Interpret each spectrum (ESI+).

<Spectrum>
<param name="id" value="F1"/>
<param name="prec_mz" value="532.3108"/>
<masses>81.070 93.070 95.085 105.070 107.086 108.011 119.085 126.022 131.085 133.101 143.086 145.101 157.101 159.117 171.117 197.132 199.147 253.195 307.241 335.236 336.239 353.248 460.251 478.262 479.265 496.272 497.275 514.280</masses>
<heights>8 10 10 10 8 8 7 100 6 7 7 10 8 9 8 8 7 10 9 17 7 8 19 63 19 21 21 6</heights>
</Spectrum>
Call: By mass alone: 171.117 C13H15+, 159.117 C12H15+, 157.101 C12H13+, 145.101 C11H13+, 143.086 C11H11+, 133.101 C10H13+, 131.085 C10H11+, 119.085 C9H11+, 107.086 C8H11+, 105.070 C8H9+, 95.085 C7H11+, 93.070 C7H9+, 81.070 C6H9+. Candidate ion formulas, none certain: C30H46NO5S+, score 0.13. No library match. It comes off at 5.2 min.

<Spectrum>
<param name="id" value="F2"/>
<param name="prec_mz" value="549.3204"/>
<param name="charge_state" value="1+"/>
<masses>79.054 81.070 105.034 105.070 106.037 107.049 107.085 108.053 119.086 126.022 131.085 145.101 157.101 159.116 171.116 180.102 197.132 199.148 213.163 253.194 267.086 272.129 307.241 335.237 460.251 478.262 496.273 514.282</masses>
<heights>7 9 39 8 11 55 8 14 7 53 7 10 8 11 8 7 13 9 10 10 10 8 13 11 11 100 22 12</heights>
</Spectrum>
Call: Ion C26H49N2O8S+, likely [M+NH4]+ of C26H45NO8S; structure open. Class: Steroids and steroid derivatives. Confidence 0.90. It comes off at 5.2 min.
Peak formulas, by exact mass: m/z 514.282 C26H44NO7S+ loss of H2O + NH3 | m/z 496.273 C26H42NO6S+ loss of 2 H2O + NH3 | m/z 478.262 C26H40NO5S+ loss of H9NO3 | m/z 460.251 C26H38NO4S+ loss of H11NO4 | m/z 267.086 C13H15O6+ | m/z 253.194 C19H25+ | m/z 213.163 C16H21+ | m/z 199.148 C15H19+ | m/z 197.132 C15H17+ | m/z 180.102 C10H14NO2+ | m/z 171.116 C13H15+ | m/z 159.116 C12H15+ | m/z 157.101 C12H13+ | m/z 145.101 C11H13+ | m/z 131.085 C10H11+ | m/z 126.022 C2H8NO3S+ | m/z 119.086 C9H11+ | m/z 107.085 C8H11+ | m/z 107.049 C7H7O+ | m/z 105.070 C8H9+ | m/z 105.034 C7H5O+ | m/z 81.070 C6H9+ | m/z 79.054 C6H7+

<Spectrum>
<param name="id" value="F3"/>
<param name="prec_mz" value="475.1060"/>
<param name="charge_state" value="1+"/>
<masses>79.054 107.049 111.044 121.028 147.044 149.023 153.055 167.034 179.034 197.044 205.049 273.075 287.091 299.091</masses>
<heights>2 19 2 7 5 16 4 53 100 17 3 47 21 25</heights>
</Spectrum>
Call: Candidate ion formulas, none certain: C23H23O9S+, score 0.79; C23H25O7P2+, score 0.14. Under C23H23O9S+: fragment formulas: 299.091 C17H15O5+, 287.091 C16H15O5+, 273.075 C15H13O5+, 197.044 C9H9O5+, 179.034 C9H7O4+, 167.034 C8H7O4+, 149.023 C8H5O3+, 147.044 C9H7O2+, 121.028 C7H5O2+, 107.049 C7H7O+. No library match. It comes off at 5.3 min.

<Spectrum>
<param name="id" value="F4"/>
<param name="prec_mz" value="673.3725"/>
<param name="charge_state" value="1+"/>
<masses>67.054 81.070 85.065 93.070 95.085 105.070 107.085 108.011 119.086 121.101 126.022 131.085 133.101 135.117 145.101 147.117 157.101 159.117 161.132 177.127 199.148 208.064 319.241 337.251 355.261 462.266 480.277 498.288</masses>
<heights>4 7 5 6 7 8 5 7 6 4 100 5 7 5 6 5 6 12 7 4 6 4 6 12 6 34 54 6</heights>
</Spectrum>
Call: Tentative composition C33H57N2O10S+. Class: Steroids and steroid derivatives. Confidence 0.69. It comes off at 5.3 min.
Peak formulas, by exact mass: m/z 498.288 C26H44NO6S+ | m/z 480.277 C26H42NO5S+ | m/z 462.266 C26H40NO4S+ | m/z 208.064 C7H14NO4S+ | m/z 199.148 C15H19+ | m/z 177.127 C12H17O+ | m/z 161.132 C12H17+ | m/z 159.117 C12H15+ | m/z 157.101 C12H13+ | m/z 147.117 C11H15+ | m/z 145.101 C11H13+ | m/z 135.117 C10H15+ | m/z 133.101 C10H13+ | m/z 131.085 C10H11+ | m/z 126.022 C2H8NO3S+ | m/z 121.101 C9H13+ | m/z 119.086 C9H11+ | m/z 108.011 C2H6NO2S+ | m/z 107.085 C8H11+ | m/z 105.070 C8H9+ | m/z 95.085 C7H11+ | m/z 93.070 C7H9+ | m/z 85.065 C5H9O+ | m/z 81.070 C6H9+ | m/z 67.054 C5H7+

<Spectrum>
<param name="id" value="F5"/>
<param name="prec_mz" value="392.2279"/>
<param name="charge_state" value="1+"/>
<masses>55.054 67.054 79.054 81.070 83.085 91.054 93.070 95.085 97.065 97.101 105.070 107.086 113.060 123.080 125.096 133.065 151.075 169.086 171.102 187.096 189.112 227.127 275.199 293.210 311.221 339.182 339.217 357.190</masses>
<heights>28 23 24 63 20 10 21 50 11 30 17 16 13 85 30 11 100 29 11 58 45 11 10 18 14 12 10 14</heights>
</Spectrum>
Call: Ion C18H34NO8+, likely [M+NH4]+ of C18H30O8; structure open. Confidence 0.87. It comes off at 5.3 min.
Peak formulas, by exact mass: m/z 357.190 C18H29O7+ loss of H2O + NH3 | m/z 227.127 C12H19O4+ | m/z 189.112 C9H17O4+ | m/z 187.096 C9H15O4+ | m/z 171.102 C9H15O3+ | m/z 169.086 C9H13O3+ | m/z 151.075 C9H11O2+ | m/z 133.065 C9H9O+ | m/z 125.096 C8H13O+ | m/z 123.080 C8H11O+ | m/z 113.060 C6H9O2+ | m/z 107.086 C8H11+ | m/z 105.070 C8H9+ | m/z 97.101 C7H13+ | m/z 97.065 C6H9O+ | m/z 95.085 C7H11+ | m/z 93.070 C7H9+ | m/z 91.054 C7H7+ | m/z 83.085 C6H11+ | m/z 81.070 C6H9+ | m/z 79.054 C6H7+ | m/z 67.054 C5H7+ | m/z 55.054 C4H7+
Ranked candidates for C18H30O8 [M+NH4]+: 9-(8-carboxyoctanoylperoxy)-9-oxononanoic acid, O=C(O)CCCCCCCC(=O)OOC(=O)CCCCCCCC(=O)O: 0.15 | not listed: 0.85

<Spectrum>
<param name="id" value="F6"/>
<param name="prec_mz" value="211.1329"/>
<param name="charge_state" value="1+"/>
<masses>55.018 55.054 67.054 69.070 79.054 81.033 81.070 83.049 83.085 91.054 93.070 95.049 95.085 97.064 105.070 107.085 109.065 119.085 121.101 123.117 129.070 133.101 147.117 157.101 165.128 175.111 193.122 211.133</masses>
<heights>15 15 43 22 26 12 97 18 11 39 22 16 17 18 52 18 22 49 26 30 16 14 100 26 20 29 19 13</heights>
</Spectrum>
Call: Tentatively the lipid FA 12:2;O2 (C12H20O4, [M+H-H2O]+). Confidence 0.58. It comes off at 5.3 min.
Peak formulas, by exact mass: m/z 211.133 C12H19O3+ (precursor) | m/z 193.122 C12H17O2+ loss of H2O | m/z 175.111 C12H15O+ loss of 2 H2O | m/z 165.128 C11H17O+ loss of CH2O2 | m/z 157.101 C12H13+ loss of 3 H2O | m/z 147.117 C11H15+ loss of CH2O2 + H2O | m/z 133.101 C10H13+ loss of C2H6O3 | m/z 129.070 C10H9+ loss of C2H10O3 | m/z 123.117 C9H15+ loss of C3H4O3 | m/z 121.101 C9H13+ loss of C3H6O3 | m/z 119.085 C9H11+ loss of C3H8O3 | m/z 109.065 C7H9O+ | m/z 107.085 C8H11+ | m/z 105.070 C8H9+ | m/z 97.064 C6H9O+ | m/z 95.085 C7H11+ | m/z 95.049 C6H7O+ | m/z 93.070 C7H9+ | m/z 91.054 C7H7+ | m/z 83.085 C6H11+ | m/z 83.049 C5H7O+ | m/z 81.070 C6H9+ | m/z 81.033 C5H5O+ | m/z 79.054 C6H7+ | m/z 69.070 C5H9+ | m/z 67.054 C5H7+ | m/z 55.054 C4H7+ | m/z 55.018 C3H3O+

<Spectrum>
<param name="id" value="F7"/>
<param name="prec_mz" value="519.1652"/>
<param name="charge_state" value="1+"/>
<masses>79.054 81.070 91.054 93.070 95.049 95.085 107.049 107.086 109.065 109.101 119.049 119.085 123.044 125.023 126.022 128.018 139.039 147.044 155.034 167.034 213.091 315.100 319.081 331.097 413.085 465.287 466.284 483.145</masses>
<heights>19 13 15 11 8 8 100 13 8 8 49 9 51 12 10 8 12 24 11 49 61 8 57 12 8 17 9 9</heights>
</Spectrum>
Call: Ion C29H27O9+, likely [M+H]+ of C29H26O9; structure open. Confidence 0.78. It comes off at 5.4 min.
Peak formulas, by exact mass: m/z 483.145 C29H23O7+ loss of 2 H2O | m/z 413.085 C21H17O9+ | m/z 331.097 C21H15O4+ | m/z 319.081 C16H15O7+ | m/z 315.100 C21H15O3+ | m/z 213.091 C14H13O2+ | m/z 167.034 C8H7O4+ | m/z 155.034 C7H7O4+ | m/z 147.044 C9H7O2+ | m/z 139.039 C7H7O3+ | m/z 125.023 C6H5O3+ | m/z 123.044 C7H7O2+ | m/z 119.085 C9H11+ | m/z 119.049 C8H7O+ | m/z 109.101 C8H13+ | m/z 109.065 C7H9O+ | m/z 107.086 C8H11+ | m/z 107.049 C7H7O+ | m/z 95.085 C7H11+ | m/z 95.049 C6H7O+ | m/z 93.070 C7H9+ | m/z 91.054 C7H7+ | m/z 81.070 C6H9+ | m/z 79.054 C6H7+

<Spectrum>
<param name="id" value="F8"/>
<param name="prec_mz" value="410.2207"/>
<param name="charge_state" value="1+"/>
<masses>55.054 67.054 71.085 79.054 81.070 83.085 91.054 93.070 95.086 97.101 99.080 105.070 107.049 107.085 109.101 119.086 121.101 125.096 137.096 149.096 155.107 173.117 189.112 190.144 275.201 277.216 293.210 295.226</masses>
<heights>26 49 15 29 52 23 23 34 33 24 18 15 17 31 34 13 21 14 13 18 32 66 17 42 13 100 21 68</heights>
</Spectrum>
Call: The ion is C18H36NO7S+. Confidence 0.90. It comes off at 5.4 min.
Peak formulas, by exact mass: m/z 190.144 C9H20NO3+ | m/z 189.112 C9H17O4+ | m/z 173.117 C9H17O3+ | m/z 155.107 C9H15O2+ | m/z 149.096 C10H13O+ | m/z 137.096 C9H13O+ | m/z 125.096 C8H13O+ | m/z 121.101 C9H13+ | m/z 119.086 C9H11+ | m/z 109.101 C8H13+ | m/z 107.085 C8H11+ | m/z 107.049 C7H7O+ | m/z 105.070 C8H9+ | m/z 99.080 C6H11O+ | m/z 97.101 C7H13+ | m/z 95.086 C7H11+ | m/z 93.070 C7H9+ | m/z 91.054 C7H7+ | m/z 83.085 C6H11+ | m/z 81.070 C6H9+ | m/z 79.054 C6H7+ | m/z 71.085 C5H11+ | m/z 67.054 C5H7+ | m/z 55.054 C4H7+

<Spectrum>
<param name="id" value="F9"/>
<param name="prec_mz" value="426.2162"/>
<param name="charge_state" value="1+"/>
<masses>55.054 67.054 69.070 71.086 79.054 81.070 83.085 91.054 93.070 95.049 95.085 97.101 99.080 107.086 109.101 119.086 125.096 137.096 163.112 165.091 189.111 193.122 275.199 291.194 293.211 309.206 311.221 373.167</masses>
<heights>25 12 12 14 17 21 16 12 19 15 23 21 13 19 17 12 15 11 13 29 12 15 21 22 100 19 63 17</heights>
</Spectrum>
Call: By mass alone: 163.112 C11H15O+, 137.096 C9H13O+, 125.096 C8H13O+, 119.086 C9H11+, 109.101 C8H13+, 107.086 C8H11+, 99.080 C6H11O+, 97.101 C7H13+, 95.085 C7H11+, 95.049 C6H7O+, 93.070 C7H9+, 91.054 C7H7+, 83.085 C6H11+, 81.070 C6H9+, 79.054 C6H7+, 71.086 C5H11+, 69.070 C5H9+, 67.054 C5H7+, 55.054 C4H7+. No formula scored well. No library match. It comes off at 5.4 min.

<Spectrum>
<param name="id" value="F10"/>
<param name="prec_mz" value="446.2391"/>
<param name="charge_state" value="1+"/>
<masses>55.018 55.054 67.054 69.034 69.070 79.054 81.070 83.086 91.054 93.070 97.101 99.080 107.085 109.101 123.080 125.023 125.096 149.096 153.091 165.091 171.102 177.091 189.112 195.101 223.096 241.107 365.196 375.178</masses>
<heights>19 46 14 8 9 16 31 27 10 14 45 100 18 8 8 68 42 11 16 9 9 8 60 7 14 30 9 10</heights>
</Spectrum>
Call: By mass alone: 171.102 C9H15O3+, 165.091 C10H13O2+, 153.091 C9H13O2+, 149.096 C10H13O+, 125.096 C8H13O+, 125.023 C6H5O3+, 123.080 C8H11O+, 109.101 C8H13+, 107.085 C8H11+, 99.080 C6H11O+, 97.101 C7H13+, 93.070 C7H9+, 91.054 C7H7+, 83.086 C6H11+, 81.070 C6H9+, 79.054 C6H7+, 69.070 C5H9+, 69.034 C4H5O+, 67.054 C5H7+, 55.054 C4H7+, 55.018 C3H3O+. No formula scored well. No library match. It comes off at 5.4 min.

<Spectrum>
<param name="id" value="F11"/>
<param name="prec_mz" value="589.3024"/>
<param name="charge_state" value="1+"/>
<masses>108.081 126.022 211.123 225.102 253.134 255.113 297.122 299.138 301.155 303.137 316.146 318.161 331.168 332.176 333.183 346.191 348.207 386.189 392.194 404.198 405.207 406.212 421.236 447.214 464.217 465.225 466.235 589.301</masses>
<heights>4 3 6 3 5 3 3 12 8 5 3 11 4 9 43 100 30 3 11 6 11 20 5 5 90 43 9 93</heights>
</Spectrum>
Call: Ion C33H41N4O6+, likely [M+H]+ of C33H40N4O6; structure open. Class: Tetrapyrroles and derivatives. Confidence 0.85. It comes off at 5.4 min.
Peak formulas, by exact mass: m/z 589.301 C33H41N4O6+ (precursor) | m/z 464.217 C26H30N3O5+ | m/z 421.236 C27H33O4+ | m/z 406.212 C24H28N3O3+ | m/z 405.207 C26H29O4+ | m/z 392.194 C20H28N2O6+• | m/z 348.207 C22H26N3O+ | m/z 346.191 C22H24N3O+ | m/z 333.183 C21H23N3O+• | m/z 332.176 C21H22N3O+ | m/z 318.161 C20H20N3O+ | m/z 303.137 C21H19O2+ | m/z 301.155 C17H21N2O3+ | m/z 299.138 C17H19N2O3+ | m/z 253.134 C16H17N2O+ | m/z 211.123 C14H15N2+
Ranked candidates for C33H40N4O6 [M+H]+: CC=C1C(=CC2=NC(=Cc3[nH]c(CC4NC(=O)C(CC)=C4C)c(C)c3CCC(=O)O)C(CCC(=O)O)=C2C)NC(=O)C1C (in silico): 0.10 | not listed: 0.90

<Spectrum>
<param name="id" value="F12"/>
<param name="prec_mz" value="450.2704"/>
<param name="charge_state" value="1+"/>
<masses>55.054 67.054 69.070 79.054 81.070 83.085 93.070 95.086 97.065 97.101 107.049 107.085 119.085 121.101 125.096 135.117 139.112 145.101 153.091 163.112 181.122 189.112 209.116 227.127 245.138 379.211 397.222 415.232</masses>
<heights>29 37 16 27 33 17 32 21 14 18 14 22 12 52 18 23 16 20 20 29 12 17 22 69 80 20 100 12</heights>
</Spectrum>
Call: Ion C21H40NO9+, likely [M+NH4]+ of C21H36O9; structure open. Confidence 0.90. It comes off at 5.4 min.
Peak formulas, by exact mass: m/z 415.232 C21H35O8+ loss of H2O + NH3 | m/z 397.222 C21H33O7+ loss of 2 H2O + NH3 | m/z 379.211 C21H31O6+ loss of H9NO3 | m/z 245.138 C12H21O5+ | m/z 227.127 C12H19O4+ | m/z 209.116 C12H17O3+ | m/z 189.112 C9H17O4+ | m/z 181.122 C11H17O2+ | m/z 163.112 C11H15O+ | m/z 153.091 C9H13O2+ | m/z 145.101 C11H13+ | m/z 139.112 C9H15O+ | m/z 135.117 C10H15+ | m/z 125.096 C8H13O+ | m/z 121.101 C9H13+ | m/z 119.085 C9H11+ | m/z 107.085 C8H11+ | m/z 107.049 C7H7O+ | m/z 97.101 C7H13+ | m/z 97.065 C6H9O+ | m/z 95.086 C7H11+ | m/z 93.070 C7H9+ | m/z 83.085 C6H11+ | m/z 81.070 C6H9+ | m/z 79.054 C6H7+ | m/z 69.070 C5H9+ | m/z 67.054 C5H7+ | m/z 55.054 C4H7+

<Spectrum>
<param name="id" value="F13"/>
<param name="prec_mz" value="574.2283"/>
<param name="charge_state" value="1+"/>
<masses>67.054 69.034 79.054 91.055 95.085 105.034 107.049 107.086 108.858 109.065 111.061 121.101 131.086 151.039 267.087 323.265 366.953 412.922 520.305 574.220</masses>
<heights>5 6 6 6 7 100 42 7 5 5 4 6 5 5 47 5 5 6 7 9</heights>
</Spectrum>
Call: Ion C29H36NO11+, likely [M+NH4]+ of C29H32O11; structure open. Confidence 0.84. It comes off at 5.4 min.
Peak formulas, by exact mass: m/z 267.087 C13H15O6+ | m/z 151.039 C8H7O3+ | m/z 131.086 C10H11+ | m/z 121.101 C9H13+ | m/z 109.065 C7H9O+ | m/z 107.086 C8H11+ | m/z 107.049 C7H7O+ | m/z 105.034 C7H5O+ | m/z 95.085 C7H11+ | m/z 91.055 C7H7+ | m/z 79.054 C6H7+ | m/z 69.034 C4H5O+ | m/z 67.054 C5H7+

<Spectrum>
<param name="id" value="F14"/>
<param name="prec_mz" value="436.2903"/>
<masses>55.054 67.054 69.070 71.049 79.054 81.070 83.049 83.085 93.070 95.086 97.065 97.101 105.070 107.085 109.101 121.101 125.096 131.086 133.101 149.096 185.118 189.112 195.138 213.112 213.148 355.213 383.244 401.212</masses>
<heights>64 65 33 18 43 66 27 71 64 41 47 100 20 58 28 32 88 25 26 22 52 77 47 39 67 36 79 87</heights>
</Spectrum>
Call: Ion C21H42NO8+, likely [M+NH4]+ of C21H38O8; structure open. Class: Fatty Acyls. Confidence 0.88. It comes off at 5.5 min.
Peak formulas, by exact mass: m/z 355.213 C19H31O6+ loss of C2H11NO2 | m/z 213.148 C12H21O3+ | m/z 213.112 C11H17O4+ | m/z 195.138 C12H19O2+ | m/z 189.112 C9H17O4+ | m/z 185.118 C10H17O3+ | m/z 149.096 C10H13O+ | m/z 133.101 C10H13+ | m/z 131.086 C10H11+ | m/z 125.096 C8H13O+ | m/z 121.101 C9H13+ | m/z 109.101 C8H13+ | m/z 107.085 C8H11+ | m/z 105.070 C8H9+ | m/z 97.101 C7H13+ | m/z 97.065 C6H9O+ | m/z 95.086 C7H11+ | m/z 93.070 C7H9+ | m/z 83.085 C6H11+ | m/z 83.049 C5H7O+ | m/z 81.070 C6H9+ | m/z 79.054 C6H7+ | m/z 71.049 C4H7O+ | m/z 69.070 C5H9+ | m/z 67.054 C5H7+ | m/z 55.054 C4H7+

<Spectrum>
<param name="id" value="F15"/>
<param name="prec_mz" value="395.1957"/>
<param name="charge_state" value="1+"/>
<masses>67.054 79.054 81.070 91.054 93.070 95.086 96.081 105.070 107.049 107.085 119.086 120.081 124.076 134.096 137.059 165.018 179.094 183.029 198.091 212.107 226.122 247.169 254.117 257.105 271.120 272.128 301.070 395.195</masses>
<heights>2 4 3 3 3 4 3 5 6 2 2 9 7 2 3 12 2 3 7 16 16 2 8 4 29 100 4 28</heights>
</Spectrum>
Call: Tentative composition C23H27N2O4+. This scan alone may not settle the call. Confidence 0.74. It comes off at 5.5 min.
Peak formulas, by exact mass: m/z 395.195 C23H27N2O4+ (precursor) | m/z 272.128 C16H18NO3+ | m/z 271.120 C16H17NO3+• | m/z 254.117 C16H16NO2+ | m/z 226.122 C15H16NO+ | m/z 212.107 C14H14NO+ | m/z 198.091 C13H12NO+ | m/z 165.018 C8H5O4+ | m/z 124.076 C7H10NO+ | m/z 120.081 C8H10N+ | m/z 107.049 C7H7O+ | m/z 105.070 C8H9+ | m/z 79.054 C6H7+

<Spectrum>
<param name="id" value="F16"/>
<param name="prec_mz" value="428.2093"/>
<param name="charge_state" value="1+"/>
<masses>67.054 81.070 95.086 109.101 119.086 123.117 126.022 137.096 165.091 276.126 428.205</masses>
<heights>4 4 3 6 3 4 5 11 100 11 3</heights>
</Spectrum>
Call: Ion C21H34NO6S+, likely [M+H]+ of C21H33NO6S; structure open. Class: Benzopyrans. Confidence 0.82. It comes off at 5.5 min.
Peak formulas, by exact mass: m/z 428.205 C21H34NO6S+ (precursor) | m/z 276.126 C12H22NO4S+ | m/z 165.091 C10H13O2+ | m/z 137.096 C9H13O+ | m/z 126.022 C2H8NO3S+ | m/z 109.101 C8H13+
Ranked candidates for C21H33NO6S [M+H]+: Cc1c(C)c2c(c(C)c1O)CCC(C)(CCCC(C)C(=O)NCCS(=O)(=O)O)O2 (in silico): 0.18 | not listed: 0.82

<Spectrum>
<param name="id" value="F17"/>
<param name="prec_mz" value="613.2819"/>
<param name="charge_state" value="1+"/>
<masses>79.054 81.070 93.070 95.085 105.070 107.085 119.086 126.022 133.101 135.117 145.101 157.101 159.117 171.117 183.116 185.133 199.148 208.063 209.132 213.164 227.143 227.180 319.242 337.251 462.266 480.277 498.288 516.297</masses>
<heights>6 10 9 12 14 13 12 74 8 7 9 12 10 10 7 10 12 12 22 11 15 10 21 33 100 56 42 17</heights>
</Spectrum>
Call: The ion is C26H49N2O10S2+. Class: Steroids and steroid derivatives. Confidence 0.97. It comes off at 5.5 min.
Peak formulas, by exact mass: m/z 516.297 C26H46NO7S+ loss of H3NO3S | m/z 227.180 C17H23+ | m/z 227.143 C16H19O+ | m/z 213.164 C16H21+ | m/z 208.063 C7H14NO4S+ | m/z 199.148 C15H19+ | m/z 185.133 C14H17+ | m/z 183.116 C14H15+ | m/z 171.117 C13H15+ | m/z 159.117 C12H15+ | m/z 157.101 C12H13+ | m/z 145.101 C11H13+ | m/z 135.117 C10H15+ | m/z 133.101 C10H13+ | m/z 126.022 C2H8NO3S+ | m/z 119.086 C9H11+ | m/z 107.085 C8H11+ | m/z 105.070 C8H9+ | m/z 95.085 C7H11+ | m/z 93.070 C7H9+ | m/z 81.070 C6H9+ | m/z 79.054 C6H7+

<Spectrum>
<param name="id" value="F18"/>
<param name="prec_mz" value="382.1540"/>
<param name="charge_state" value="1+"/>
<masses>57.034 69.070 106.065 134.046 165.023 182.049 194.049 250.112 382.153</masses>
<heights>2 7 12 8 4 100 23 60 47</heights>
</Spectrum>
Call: Likely CSc1nc(NCC=C(C)C)c2ncn(C3OC(CO)C(O)C3O)c2n1 (C16H23N5O4S, [M+H]+). Class: Purine nucleosides. Confidence 0.78. It comes off at 5.5 min.
Peak formulas, by exact mass: m/z 382.153 C16H24N5O4S+ (precursor) | m/z 250.112 C11H16N5S+ (piece *n1cnc2c(NCC=C(C)C)nc(SC)nc21) | m/z 194.049 C7H8N5S+ | m/z 182.049 C6H8N5S+ | m/z 165.023 C6H5N4S+ | m/z 134.046 C5H4N5+ | m/z 106.065 C7H8N+ | m/z 69.070 C5H9+ (piece *CC=C(C)C)
Ranked candidates for C16H23N5O4S [M+H]+: CSc1nc(NCC=C(C)C)c2ncn(C3OC(CO)C(O)C3O)c2n1: 0.78 | not listed: 0.22

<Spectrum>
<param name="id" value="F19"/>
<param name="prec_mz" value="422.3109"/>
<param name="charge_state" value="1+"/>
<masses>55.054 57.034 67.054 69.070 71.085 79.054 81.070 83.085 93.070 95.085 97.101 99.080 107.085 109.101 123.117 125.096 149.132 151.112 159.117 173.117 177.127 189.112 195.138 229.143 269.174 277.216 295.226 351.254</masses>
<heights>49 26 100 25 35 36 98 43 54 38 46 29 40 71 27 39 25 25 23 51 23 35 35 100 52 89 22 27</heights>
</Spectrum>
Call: Probably MG 18:1;O3, C21H40O7, as [M+NH4]+. Confidence 0.82. It comes off at 5.6 min.
Peak formulas, by exact mass: m/z 351.254 C21H35O4+ loss of H9NO3 | m/z 295.226 C18H31O3+ | m/z 277.216 C18H29O2+ | m/z 229.143 C12H21O4+ | m/z 195.138 C12H19O2+ | m/z 189.112 C9H17O4+ | m/z 177.127 C12H17O+ | m/z 173.117 C9H17O3+ | m/z 159.117 C12H15+ | m/z 151.112 C10H15O+ | m/z 149.132 C11H17+ | m/z 125.096 C8H13O+ | m/z 123.117 C9H15+ | m/z 109.101 C8H13+ | m/z 107.085 C8H11+ | m/z 99.080 C6H11O+ | m/z 97.101 C7H13+ | m/z 95.085 C7H11+ | m/z 93.070 C7H9+ | m/z 83.085 C6H11+ | m/z 81.070 C6H9+ | m/z 79.054 C6H7+ | m/z 71.085 C5H11+ | m/z 69.070 C5H9+ | m/z 67.054 C5H7+ | m/z 57.034 C3H5O+ | m/z 55.054 C4H7+

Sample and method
Species: Mus musculus
Acquired on: Q Exactive
Study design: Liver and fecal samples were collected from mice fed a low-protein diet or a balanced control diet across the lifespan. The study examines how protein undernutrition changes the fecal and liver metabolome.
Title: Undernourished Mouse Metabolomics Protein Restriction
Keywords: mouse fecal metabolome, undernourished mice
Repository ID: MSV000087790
